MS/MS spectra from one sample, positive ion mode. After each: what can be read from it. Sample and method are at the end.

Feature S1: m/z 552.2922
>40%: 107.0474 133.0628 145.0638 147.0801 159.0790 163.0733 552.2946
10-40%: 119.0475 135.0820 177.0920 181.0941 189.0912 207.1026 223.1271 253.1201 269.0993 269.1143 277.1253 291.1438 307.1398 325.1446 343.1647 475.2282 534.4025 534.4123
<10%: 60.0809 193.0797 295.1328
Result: Fragments with one fitting formula: 60.0809 C3H10N+. It comes off at 518 s.

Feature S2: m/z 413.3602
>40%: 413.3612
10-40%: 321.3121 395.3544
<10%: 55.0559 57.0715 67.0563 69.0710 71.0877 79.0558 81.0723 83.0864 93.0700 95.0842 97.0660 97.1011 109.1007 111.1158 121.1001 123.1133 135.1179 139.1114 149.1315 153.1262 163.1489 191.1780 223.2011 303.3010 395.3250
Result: The ion is C25H49O4+. Confidence 1.00. It comes off at 519 s.
Assigned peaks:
413.3612 = C25H49O4+ (precursor)
395.3544 = C25H47O3+ loss of H2O
191.1780 = C14H23+
163.1489 = C12H19+
153.1262 = C10H17O+
149.1315 = C11H17+
139.1114 = C9H15O+
135.1179 = C10H15+
121.1001 = C9H13+
111.1158 = C8H15+
109.1007 = C8H13+
97.1011 = C7H13+
97.0660 = C6H9O+
95.0842 = C7H11+
93.0700 = C7H9+
83.0864 = C6H11+
69.0710 = C5H9+

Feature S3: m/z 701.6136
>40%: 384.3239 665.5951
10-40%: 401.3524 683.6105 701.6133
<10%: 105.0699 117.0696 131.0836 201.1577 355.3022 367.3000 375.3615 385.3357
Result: Tentatively CCCCCCC(O)CCCCCCCCCCC(=O)NCc1cccc(CNC(=O)CCCCCCCCCCC(O)CCCCCC)c1 or a related isomer (C44H80N2O4, [M+H]+). Class: Fatty Acyls. Confidence 0.55. It comes off at 519 s.
Possible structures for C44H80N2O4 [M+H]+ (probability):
CCCCCCC(O)CCCCCCCCCCC(=O)NCc1cccc(CNC(=O)CCCCCCCCCCC(O)CCCCCC)c1, p=0.55
CCCCCCC(O)CCCCCCCCCCC(=O)NCc1ccc(CNC(=O)CCCCCCCCCCC(O)CCCCCC)cc1, p=0.05
something else, p=0.40
Assigned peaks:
701.6133 = C44H81N2O4+ (precursor)
683.6105 = C44H79N2O3+ loss of H2O
665.5951 = C44H77N2O2+ loss of 2 H2O
401.3524 = C26H45N2O+
355.3022 = C25H39O+

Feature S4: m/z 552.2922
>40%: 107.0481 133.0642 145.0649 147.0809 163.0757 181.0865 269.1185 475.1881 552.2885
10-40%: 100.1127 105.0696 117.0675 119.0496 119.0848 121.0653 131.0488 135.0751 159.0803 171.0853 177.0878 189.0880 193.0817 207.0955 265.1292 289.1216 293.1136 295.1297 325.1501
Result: Fragments with one fitting formula: 100.1127 C6H14N+. It comes off at 519 s.

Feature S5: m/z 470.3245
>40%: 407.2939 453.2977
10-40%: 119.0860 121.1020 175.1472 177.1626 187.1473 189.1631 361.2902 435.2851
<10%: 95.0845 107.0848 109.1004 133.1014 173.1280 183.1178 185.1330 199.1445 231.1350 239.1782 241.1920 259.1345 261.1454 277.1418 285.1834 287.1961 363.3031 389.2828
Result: Best ion formula, uncertain: C29H44NO4+. Another ion of the same compound would help confirm this. Confidence 0.88. It comes off at 520 s.
Assigned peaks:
453.2977 = C29H41O4+ loss of NH3
407.2939 = C28H39O2+ loss of CH5NO2
389.2828 = C28H37O+ loss of CH7NO3
363.3031 = C27H39+
361.2902 = C27H37+
259.1345 = C16H19O3+
189.1631 = C14H21+
187.1473 = C14H19+
177.1626 = C13H21+
175.1472 = C13H19+
133.1014 = C10H13+
121.1020 = C9H13+
119.0860 = C9H11+
107.0848 = C8H11+

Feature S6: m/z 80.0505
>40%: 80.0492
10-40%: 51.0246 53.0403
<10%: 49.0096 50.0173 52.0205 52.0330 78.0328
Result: The ion is C5H6N+. It comes off at 520 s.

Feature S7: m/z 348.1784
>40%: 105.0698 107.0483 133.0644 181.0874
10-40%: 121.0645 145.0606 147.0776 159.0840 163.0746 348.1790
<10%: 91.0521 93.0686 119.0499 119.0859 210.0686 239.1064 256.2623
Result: Likely formula C19H22O5 ([M+NH4]+, ion C19H26NO5+). Confidence 0.74. It comes off at 521 s.
Possible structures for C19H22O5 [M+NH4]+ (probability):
OCC(O)COc1ccc(Cc2ccc(OCC3CO3)cc2)cc1, p=0.13
OCC(O)COc1ccccc1Cc1ccccc1OCC1CO1, p=0.06
OCC(O)COc1ccccc1Cc1ccc(OCC2CO2)cc1, p=0.05
something else, p=0.76
Assigned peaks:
348.1790 = C19H26NO5+ (precursor)
181.0874 = C10H13O3+
163.0746 = C10H11O2+
133.0644 = C9H9O+
121.0645 = C8H9O+
119.0859 = C9H11+
107.0483 = C7H7O+
105.0698 = C8H9+

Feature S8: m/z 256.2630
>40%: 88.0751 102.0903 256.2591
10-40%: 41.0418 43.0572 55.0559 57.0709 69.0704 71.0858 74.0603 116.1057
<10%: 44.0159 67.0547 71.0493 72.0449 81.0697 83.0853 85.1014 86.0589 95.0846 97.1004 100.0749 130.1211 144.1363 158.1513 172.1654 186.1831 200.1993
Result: Formula candidates: C16H34NO+ 0.71. If right, neutral C16H33NO, [M+H]+. Under C16H34NO+: fragment formulas: 200.1993 C12H26NO+, 116.1057 C6H14NO+, 102.0903 C5H12NO+, 100.0749 C5H10NO+, 97.1004 C7H13+, 95.0846 C7H11+, 88.0751 C4H10NO+, 86.0589 C4H8NO+, 85.1014 C6H13+, 83.0853 C6H11+, 81.0697 C6H9+, 74.0603 C3H8NO+, 72.0449 C3H6NO+, 71.0858 C5H11+, 71.0493 C4H7O+, 69.0704 C5H9+, 67.0547 C5H7+, 57.0709 C4H9+. It comes off at 521 s.

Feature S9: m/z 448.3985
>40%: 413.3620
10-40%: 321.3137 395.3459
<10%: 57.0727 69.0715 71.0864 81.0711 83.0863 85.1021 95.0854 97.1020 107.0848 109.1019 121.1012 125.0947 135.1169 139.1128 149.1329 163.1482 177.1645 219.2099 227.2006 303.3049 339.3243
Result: Tentatively the lipid MG 22:0;O (C25H50O5, [M+NH4]+). Confidence 0.67. It comes off at 521 s.
Assigned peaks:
413.3620 = C25H49O4+ loss of H2O + NH3
339.3243 = C22H43O2+
321.3137 = C22H41O+
303.3049 = C22H39+
135.1169 = C10H15+
121.1012 = C9H13+
107.0848 = C8H11+
95.0854 = C7H11+
83.0863 = C6H11+
81.0711 = C6H9+
71.0864 = C5H11+

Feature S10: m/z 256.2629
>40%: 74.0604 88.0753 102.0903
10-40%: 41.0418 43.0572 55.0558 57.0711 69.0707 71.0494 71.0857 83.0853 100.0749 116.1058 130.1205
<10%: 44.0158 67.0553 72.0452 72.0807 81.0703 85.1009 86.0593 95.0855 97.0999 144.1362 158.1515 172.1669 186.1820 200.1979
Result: Formula candidates: C16H34NO+ 0.86. If right, neutral C16H33NO, [M+H]+. Under C16H34NO+: fragments: 116.1058 C6H14NO+, 102.0903 C5H12NO+, 100.0749 C5H10NO+, 97.0999 C7H13+, 95.0855 C7H11+, 88.0753 C4H10NO+, 86.0593 C4H8NO+, 85.1009 C6H13+, 83.0853 C6H11+, 81.0703 C6H9+, 74.0604 C3H8NO+, 72.0807 C4H10N+, 72.0452 C3H6NO+, 71.0857 C5H11+, 71.0494 C4H7O+, 69.0707 C5H9+, 67.0553 C5H7+, 57.0711 C4H9+. It comes off at 522 s.

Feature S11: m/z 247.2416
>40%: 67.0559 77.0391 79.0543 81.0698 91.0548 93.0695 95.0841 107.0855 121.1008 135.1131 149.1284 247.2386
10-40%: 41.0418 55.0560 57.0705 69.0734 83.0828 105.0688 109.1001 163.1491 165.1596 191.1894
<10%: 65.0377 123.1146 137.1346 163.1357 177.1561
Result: Fragments with one fitting formula: 163.1491 C12H19+, 107.0855 C8H11+, 91.0548 C7H7+, 79.0543 C6H7+, 77.0391 C6H5+, 57.0705 C4H9+. Possible markers: 91.0548 (benzyl or tropylium). It comes off at 526 s.

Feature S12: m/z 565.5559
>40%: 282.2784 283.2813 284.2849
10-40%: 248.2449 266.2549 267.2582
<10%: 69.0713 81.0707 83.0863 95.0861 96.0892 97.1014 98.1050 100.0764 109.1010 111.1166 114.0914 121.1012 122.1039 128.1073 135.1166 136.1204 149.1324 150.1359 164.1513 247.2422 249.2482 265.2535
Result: Best ion formula, uncertain: C36H71N2O2+. What was isolated is the M+2 isotope of that ion. It comes off at 529 s.

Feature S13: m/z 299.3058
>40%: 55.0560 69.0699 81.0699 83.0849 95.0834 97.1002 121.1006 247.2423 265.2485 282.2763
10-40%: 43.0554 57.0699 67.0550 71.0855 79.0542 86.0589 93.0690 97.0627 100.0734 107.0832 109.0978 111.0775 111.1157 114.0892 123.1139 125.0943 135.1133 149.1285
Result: Best ion formula, uncertain: C18H39N2O+. Another ion of the same compound would help confirm this. It comes off at 531 s.

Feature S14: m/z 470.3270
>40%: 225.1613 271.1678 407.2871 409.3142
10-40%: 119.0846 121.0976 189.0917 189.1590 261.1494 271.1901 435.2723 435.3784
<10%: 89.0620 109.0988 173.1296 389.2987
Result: Best ion formula, uncertain: C29H44NO4+. Much of the strong signal is not assigned to this ion. It comes off at 531 s.

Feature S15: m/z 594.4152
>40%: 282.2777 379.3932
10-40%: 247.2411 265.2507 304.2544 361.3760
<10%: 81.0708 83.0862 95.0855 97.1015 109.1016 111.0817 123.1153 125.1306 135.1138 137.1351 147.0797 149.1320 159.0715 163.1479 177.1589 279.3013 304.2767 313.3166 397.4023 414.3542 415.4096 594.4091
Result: Fragments with one fitting formula: 109.1016 C8H13+, 97.1015 C7H13+, 95.0855 C7H11+, 83.0862 C6H11+. It comes off at 531 s.

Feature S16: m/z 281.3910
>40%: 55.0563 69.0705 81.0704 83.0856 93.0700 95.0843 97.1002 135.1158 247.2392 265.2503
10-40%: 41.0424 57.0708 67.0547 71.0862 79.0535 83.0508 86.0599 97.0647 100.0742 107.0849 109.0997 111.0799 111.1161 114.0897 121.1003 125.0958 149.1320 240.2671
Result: Fragments with one fitting formula: 81.0704 C6H9+, 71.0862 C5H11+, 69.0705 C5H9+, 67.0547 C5H7+, 57.0708 C4H9+. It comes off at 532 s.

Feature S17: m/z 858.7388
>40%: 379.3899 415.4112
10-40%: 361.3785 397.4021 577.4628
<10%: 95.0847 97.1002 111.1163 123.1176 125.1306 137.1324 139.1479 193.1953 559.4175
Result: Fragments with one fitting formula: 111.1163 C8H15+, 97.1002 C7H13+. It comes off at 532 s.

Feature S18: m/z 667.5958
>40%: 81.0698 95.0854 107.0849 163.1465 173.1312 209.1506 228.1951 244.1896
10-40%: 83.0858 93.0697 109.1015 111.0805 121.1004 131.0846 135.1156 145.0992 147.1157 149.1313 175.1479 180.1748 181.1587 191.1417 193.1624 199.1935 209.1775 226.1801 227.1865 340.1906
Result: Formula candidates: C40H79N2O5+ 0.34. Fragments with one fitting formula: 109.1015 C8H13+, 83.0858 C6H11+. It comes off at 532 s.

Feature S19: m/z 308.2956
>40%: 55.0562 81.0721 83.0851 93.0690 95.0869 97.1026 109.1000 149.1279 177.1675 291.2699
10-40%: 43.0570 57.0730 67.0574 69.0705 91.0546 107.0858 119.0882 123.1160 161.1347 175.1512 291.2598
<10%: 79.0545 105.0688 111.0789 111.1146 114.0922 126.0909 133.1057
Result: The ion is C20H38NO+. Much of the strong signal is not assigned to this ion. It comes off at 534 s.

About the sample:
Source given for the study: unidentified soil organisms
MS platform: TripleTOF 5600
Method: positive mode, TripleTOF 5600
Material: soil
Title: Nitrogen deposition soil samples
Repository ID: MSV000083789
